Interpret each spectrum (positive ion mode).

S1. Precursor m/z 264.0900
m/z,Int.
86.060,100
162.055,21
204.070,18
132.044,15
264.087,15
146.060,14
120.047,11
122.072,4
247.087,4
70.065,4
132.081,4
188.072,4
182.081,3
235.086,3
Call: Losses from the precursor: C2H4O2 to 204.070. Candidate ion formulas, none certain: C10H18NO5S+ (score 0.50, explains 69%); C13H15ClN3O+ (score 0.13, explains 72%). If right, neutral C10H17NO5S, [M+H]+. Under C10H18NO5S+: main product ions: 204.070 C8H14NO3S+, 162.055 C9H8NO2+, 146.060 C9H8NO+, 132.044 C8H6NO+, 120.047 C4H10NOS+, 86.060 C4H8NO+, 70.065 C4H8N+. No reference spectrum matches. It comes off at 86 s.

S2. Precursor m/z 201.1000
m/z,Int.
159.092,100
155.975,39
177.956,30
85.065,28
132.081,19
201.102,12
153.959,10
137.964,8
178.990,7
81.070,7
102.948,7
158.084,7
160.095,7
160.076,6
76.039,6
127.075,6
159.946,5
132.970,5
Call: Low-mass fragments fit 159.092 C10H11N2+, 132.081 C9H10N+, 127.075 C7H11O2+, 85.065 C5H9O+, 81.070 C6H9+, 76.039 C2H6NO2+. Often a marker: 159.092 (tryptophan immonium); isomers are possible. Formula: undetermined. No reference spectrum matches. It comes off at 86 s.

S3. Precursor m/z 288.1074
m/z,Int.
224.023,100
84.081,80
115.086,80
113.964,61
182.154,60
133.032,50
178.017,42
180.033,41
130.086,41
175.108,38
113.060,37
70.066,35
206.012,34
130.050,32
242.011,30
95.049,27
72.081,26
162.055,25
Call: Low-mass fragments fit 130.086 C6H12NO2+, 130.050 C5H8NO3+, 115.086 C5H11N2O+, 113.060 C6H9O2+, 95.049 C6H7O+, 84.081 C5H10N+, 72.081 C4H10N+, 70.066 C4H8N+. Often a marker: 84.081 (lysine or pipecolate immonium), 70.066 (proline immonium); isomers are possible. Formula: undetermined. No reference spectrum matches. It comes off at 79 s.

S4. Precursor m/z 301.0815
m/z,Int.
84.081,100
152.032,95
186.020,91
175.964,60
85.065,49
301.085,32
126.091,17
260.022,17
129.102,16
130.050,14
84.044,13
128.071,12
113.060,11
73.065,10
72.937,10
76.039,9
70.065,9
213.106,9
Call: Low-mass fragments fit 130.050 C5H8NO3+, 128.071 C6H10NO2+, 126.091 C7H12NO+, 113.060 C6H9O2+, 85.065 C5H9O+, 84.081 C5H10N+, 84.044 C4H6NO+, 76.039 C2H6NO2+, 73.065 C4H9O+, 70.065 C4H8N+. Often a marker: 84.081 (lysine or pipecolate immonium); isomers are possible. Formula: undetermined. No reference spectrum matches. It comes off at 77 s.

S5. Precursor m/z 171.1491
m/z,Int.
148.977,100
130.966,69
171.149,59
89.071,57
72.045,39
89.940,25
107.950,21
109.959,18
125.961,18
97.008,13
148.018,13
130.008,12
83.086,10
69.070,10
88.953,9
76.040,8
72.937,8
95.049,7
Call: Best ion formula, uncertain: C9H19N2O+. Some main peaks are unassigned, so the spectrum may be mixed. It comes off at 78 s.

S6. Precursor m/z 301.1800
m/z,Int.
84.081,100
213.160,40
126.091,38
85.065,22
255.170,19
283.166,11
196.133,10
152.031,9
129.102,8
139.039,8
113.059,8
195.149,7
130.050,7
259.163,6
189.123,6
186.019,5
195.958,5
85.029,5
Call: Low-mass fragments fit 139.039 C7H7O3+, 129.102 C6H13N2O+, 126.091 C7H12NO+, 113.059 C6H9O2+, 85.065 C5H9O+, 85.029 C4H5O2+, 84.081 C5H10N+. Often a marker: 84.081 (lysine or pipecolate immonium); isomers are possible. Formula: undetermined. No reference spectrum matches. It comes off at 87 s.

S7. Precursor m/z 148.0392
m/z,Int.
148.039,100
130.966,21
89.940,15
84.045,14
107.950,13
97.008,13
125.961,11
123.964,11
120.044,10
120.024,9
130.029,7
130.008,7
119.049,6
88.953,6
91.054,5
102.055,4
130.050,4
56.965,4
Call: C8H6NO2+; most likely C8H5NO2 as [M+H]+. No structure assigned. It comes off at 81 s.

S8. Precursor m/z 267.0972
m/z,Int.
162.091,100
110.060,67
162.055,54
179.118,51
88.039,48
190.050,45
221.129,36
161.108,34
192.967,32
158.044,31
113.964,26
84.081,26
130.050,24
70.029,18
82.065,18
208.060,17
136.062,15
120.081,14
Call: Likely 2-acetamido-4-(2-amino-3-hydroxyphenyl)-4-oxobutanoic acid, CC(=O)NC(CC(=O)c1cccc(O)c1N)C(=O)O (C12H14N2O5, [M+H]+). It comes off at 84 s.
Ranked candidates for C12H14N2O5 [M+H]+: 2-acetamido-4-(2-amino-3-hydroxyphenyl)-4-oxobutanoic acid, CC(=O)NC(CC(=O)c1cccc(O)c1N)C(=O)O (0.75); CC(=O)NC(CC(=O)O)C(=O)Nc1ccccc1O (in silico) (0.03); other (0.22)
Peak assignments: m/z 70.029 C3H4NO+ (loss of C9H11NO4); m/z 82.065 C5H8N+ (loss of C7H7NO5); m/z 84.081 C5H10N+ (loss of C7H5NO5); m/z 88.039 C3H6NO2+ (loss of C9H9NO3); m/z 110.060 C6H8NO+ (piece *c1cccc(O)c1N); m/z 120.081 C8H10N+ (loss of C4H5NO5); m/z 130.050 C5H8NO3+ (piece *CC(NC(C)=O)C(=O)O); m/z 136.062 C7H8N2O+•; m/z 158.044 C6H8NO4+ (piece *C(=O)CC(NC(C)=O)C(=O)O); m/z 161.108 C10H13N2+ (loss of C2H2O5); m/z 162.055 C9H8NO2+ (loss of C3H7NO3); m/z 162.091 C10H12NO+ (loss of C2H3NO4); m/z 179.118 C10H15N2O+ (loss of C2O4); m/z 190.050 C10H8NO3+ (loss of C2H7NO2); m/z 208.060 C10H10NO4+ (piece *C(CC(=O)c1cccc(O)c1N)C(=O)O)

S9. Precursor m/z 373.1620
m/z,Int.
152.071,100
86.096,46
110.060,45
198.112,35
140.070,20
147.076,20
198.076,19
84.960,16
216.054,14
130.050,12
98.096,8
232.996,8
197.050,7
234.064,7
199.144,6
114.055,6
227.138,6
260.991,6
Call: Low-mass fragments fit 152.071 C8H10NO2+, 147.076 C5H11N2O3+, 140.070 C7H10NO2+, 130.050 C5H8NO3+, 114.055 C5H8NO2+, 110.060 C6H8NO+, 98.096 C6H12N+, 86.096 C5H12N+. Often a marker: 86.096 (leucine or isoleucine immonium); isomers are possible. Formula: undetermined. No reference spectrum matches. It comes off at 79 s.

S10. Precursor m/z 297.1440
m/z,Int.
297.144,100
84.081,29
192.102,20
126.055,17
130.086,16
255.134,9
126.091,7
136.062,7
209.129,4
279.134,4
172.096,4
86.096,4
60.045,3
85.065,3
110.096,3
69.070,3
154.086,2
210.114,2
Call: C14H21N2O5+; most likely C14H20N2O5 as [M+H]+. No structure assigned. This scan alone may not settle the call. It comes off at 83 s.
Ranked candidates for C14H20N2O5 [M+H]+: CC(=O)NC(CCCCn1cc(O)c(=O)cc1C)C(=O)O (in silico) (0.09); CC(=O)NC(CCCCn1ccc(=O)c(O)c1C)C(=O)O (in silico) (0.06); other (0.85)
Peak assignments: m/z 60.045 C2H6NO+; m/z 69.070 C5H9+; m/z 84.081 C5H10N+; m/z 85.065 C5H9O+; m/z 86.096 C5H12N+; m/z 110.096 C7H12N+ (loss of C7H9NO5); m/z 126.055 C6H8NO2+ (loss of C8H13NO3); m/z 126.091 C7H12NO+ (loss of C7H9NO4); m/z 130.086 C6H12NO2+ (loss of C8H9NO3); m/z 154.086 C8H12NO2+ (loss of C6H9NO3); m/z 172.096 C8H14NO3+ (loss of C6H7NO2); m/z 192.102 C11H14NO2+ (loss of C3H7NO3); m/z 209.129 C11H17N2O2+ (loss of C3H4O3); m/z 255.134 C12H19N2O4+ (loss of C2H2O); m/z 279.134 C14H19N2O4+ (loss of H2O); m/z 297.144 precursor

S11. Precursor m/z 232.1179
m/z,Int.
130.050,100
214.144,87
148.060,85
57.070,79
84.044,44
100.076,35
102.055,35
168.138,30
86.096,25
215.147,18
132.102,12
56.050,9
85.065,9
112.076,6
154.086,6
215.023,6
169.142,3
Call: Best ion formula, uncertain: C10H18NO5+. The call may need more than this one scan. It comes off at 84 s.
Ranked candidates for C10H17NO5 [M+H]+: CC(C)CC(=O)NC(CCC(=O)O)C(=O)O (0.23); other (0.77)
Peak assignments: m/z 56.050 C3H6N+ (loss of C7H12O5); m/z 57.070 C4H9+ (loss of C6H9NO5); m/z 84.044 C4H6NO+ (loss of C6H12O4); m/z 85.065 C5H9O+ (loss of C5H9NO4); m/z 86.096 C5H12N+ (loss of C5H6O5); m/z 100.076 C5H10NO+ (loss of C5H8O4); m/z 102.055 C4H8NO2+ (loss of C6H10O3); m/z 112.076 C6H10NO+ (loss of C4H8O4); m/z 130.050 C5H8NO3+ (loss of C5H10O2); m/z 132.102 C6H14NO2+ (loss of C4H4O3); m/z 148.060 C5H10NO4+ (loss of C5H8O); m/z 154.086 C8H12NO2+ (loss of C2H6O3)

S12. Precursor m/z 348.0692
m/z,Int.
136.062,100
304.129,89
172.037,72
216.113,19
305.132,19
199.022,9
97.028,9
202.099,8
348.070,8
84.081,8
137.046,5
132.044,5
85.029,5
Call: [M+H]+ of C10H14N5O7P; a weak lead is adenosine 5'-monophosphate, Nc1ncnc2c1ncn2C1OC(COP(=O)(O)O)C(O)C1O or something close to it. It comes off at 85 s.
Ranked candidates for C10H14N5O7P [M+H]+: 3'-AMP, Nc1ncnc2c1ncn2C1OC(CO)C(OP(=O)(O)O)C1O (0.15); adenosine 5'-monophosphate, Nc1ncnc2c1ncn2C1OC(COP(=O)(O)O)C(O)C1O (0.07); 2'-Adenylic acid, Nc1ncnc2c1ncn2C1OC(CO)C(O)C1OP(=O)(O)O (0.05); other (0.73)
Peak assignments: m/z 84.081 C5H10N+; m/z 85.029 C4H5O2+; m/z 97.028 C5H5O2+; m/z 136.062 C5H6N5+; m/z 137.046 C5H5N4O+; m/z 172.037 C3H11NO5P+ (loss of C7H4N4O2); m/z 348.070 precursor

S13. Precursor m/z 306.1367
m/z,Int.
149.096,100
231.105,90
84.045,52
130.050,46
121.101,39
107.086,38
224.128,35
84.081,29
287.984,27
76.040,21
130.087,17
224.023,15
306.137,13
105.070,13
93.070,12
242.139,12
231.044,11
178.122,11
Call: Best ion formula, uncertain: C13H24NO5S+. It comes off at 77 s.
Peak assignments: m/z 76.040 C2H6NO2+; m/z 84.045 C4H6NO+; m/z 84.081 C5H10N+; m/z 93.070 C7H9+; m/z 105.070 C8H9+; m/z 107.086 C8H11+ (loss of C5H13NO5S); m/z 121.101 C9H13+ (loss of C4H11NO5S); m/z 130.050 C5H8NO3+ (loss of C8H16O2S); m/z 130.087 C6H12NO2+ (loss of C7H12O3S); m/z 149.096 C10H13O+ (loss of C3H11NO4S); m/z 178.122 C11H16NO+ (loss of C2H8O4S); m/z 224.128 C12H18NO3+ (loss of CH6O2S); m/z 231.105 C11H19O3S+ (loss of C2H5NO2); m/z 242.139 C12H20NO4+ (loss of CH4OS); m/z 306.137 precursor

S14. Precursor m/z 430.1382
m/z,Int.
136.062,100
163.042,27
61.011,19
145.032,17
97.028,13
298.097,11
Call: C16H24N5O7S+; most likely C16H23N5O7S as [M+H]+. No structure assigned. It comes off at 80 s.
Ranked candidates for C16H23N5O7S [M+H]+: CSCC1OC(n2cnc3c(NC4OC(CO)C(O)C4O)ncnc32)C(O)C1O (in silico) (0.20); other (0.80)
Peak assignments: m/z 61.011 C2H5S+; m/z 97.028 C5H5O2+; m/z 136.062 C5H6N5+; m/z 145.032 C6H9O2S+; m/z 163.042 C6H11O3S+; m/z 298.097 C11H16N5O3S+ (loss of C5H8O4)

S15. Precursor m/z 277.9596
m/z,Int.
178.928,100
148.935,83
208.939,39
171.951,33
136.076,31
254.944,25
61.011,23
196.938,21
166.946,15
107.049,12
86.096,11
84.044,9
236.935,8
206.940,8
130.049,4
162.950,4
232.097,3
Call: Reads as inorganic or metal-containing ion. It comes off at 86 s.

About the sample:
Sample origin: Mus musculus
Acquired on: Q Exactive
This injection: strain: C57BL/6N; extract: methanol-water (4:1); treatment: control (no sleep deprivation); material: serum; health: healthy; method: C18 reverse phase, positive mode, Q Exactive
Project: ONR Primary - plasma
